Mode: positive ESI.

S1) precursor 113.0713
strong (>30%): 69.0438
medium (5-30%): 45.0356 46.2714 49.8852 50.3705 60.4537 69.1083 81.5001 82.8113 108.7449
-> Ion formula probably C5H9N2O+. Much of the strong signal is not assigned to this ion. tR 627 s.

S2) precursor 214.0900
strong (>30%): 106.0644 [C7H8N+]
medium (5-30%): 43.0164 93.0582 93.0916 121.1121 124.0857 150.0360 [C8H8NS+ (C2H8O2 lost)] 165.8202 186.0579 [C8H12NO2S+ (C2H4 lost)] 196.0685
-> Ion formula probably C10H16NO2S+. The call may need more than this one scan. (p = 0.81). tR 628 s.
Possible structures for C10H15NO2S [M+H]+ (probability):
- N-phenyl-N-propylmethanesulfonamide, CCCN(c1ccccc1)S(C)(=O)=O (0.12)
- not listed (0.88)

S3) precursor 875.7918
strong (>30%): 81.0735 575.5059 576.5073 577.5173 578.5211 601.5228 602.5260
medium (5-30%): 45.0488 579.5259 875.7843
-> Composition C55H104NO6+; not identified further. The selected precursor is its M+1 isotope peak. tR 645 s.

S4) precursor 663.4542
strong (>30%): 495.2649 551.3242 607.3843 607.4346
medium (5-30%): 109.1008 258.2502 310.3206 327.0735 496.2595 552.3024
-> Composition C42H64O4P+; not identified further. tR 650 s.

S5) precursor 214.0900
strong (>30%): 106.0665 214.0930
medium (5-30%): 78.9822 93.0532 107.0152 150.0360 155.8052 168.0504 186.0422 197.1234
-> Composition C10H16NO2S+; not identified further. A better scan would help confirm this. tR 650 s.

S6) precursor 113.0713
strong (>30%): 68.0502 [C4H6N+ (CH3NO lost)] 69.0452 [C3H5N2+ (C2H4O lost)]
medium (5-30%): 45.0344 60.9598 69.0980
-> C5H9N2O+; most likely C5H8N2O as [M+H]+. No structure assigned. (p = 0.90). tR 651 s.
Possible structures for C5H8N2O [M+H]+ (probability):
- OCCn1ccnc1 (0.38)
- 1-(1-hydroxyethyl)aziridine-2-carbonitrile, CC(O)N1CC1C#N (0.03)
- not listed (0.59)

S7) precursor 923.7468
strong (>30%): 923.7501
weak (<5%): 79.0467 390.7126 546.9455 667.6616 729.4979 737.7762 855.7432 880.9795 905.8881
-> Composition C57H104KO6+; not identified further. Another ion of the same compound would help confirm this. tR 663 s.

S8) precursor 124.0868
strong (>30%): 42.0347 [C2H4N+ (C4H6N2 lost)]
medium (5-30%): 42.0676 62.0682 83.0610 [C4H7N2+ (C2H3N lost)] 94.0683 107.0604 [C6H7N2+ (NH3 lost)] 109.0740 124.0897
weak (<5%): 43.0668 61.9831
-> C6H10N3+; most likely C6H9N3 as [M+H]+. No structure assigned. A better scan would help confirm this. (p = 0.80). tR 666 s.
Possible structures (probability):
- 3,3'-Iminobispropanenitrile, N#CCCNCCC#N as [M+H]+ (0.20)
- 1-(aziridin-2-yl)-3-methylimidazol-3-ium, C[n+]1ccn(C2CN2)c1 as [M]+ (0.03)
- not listed (0.77)

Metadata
Organism or sample type: Mus musculus
Method: Q-TOF positive mode, MS/MS, CSH column
Data set: Metabolomics Workbench ST000321 - GNPS - Effects of LGG on current drinkers gut metabolism
Keywords: Metabolomics Workbench, ST000321, Metabolomics
MassIVE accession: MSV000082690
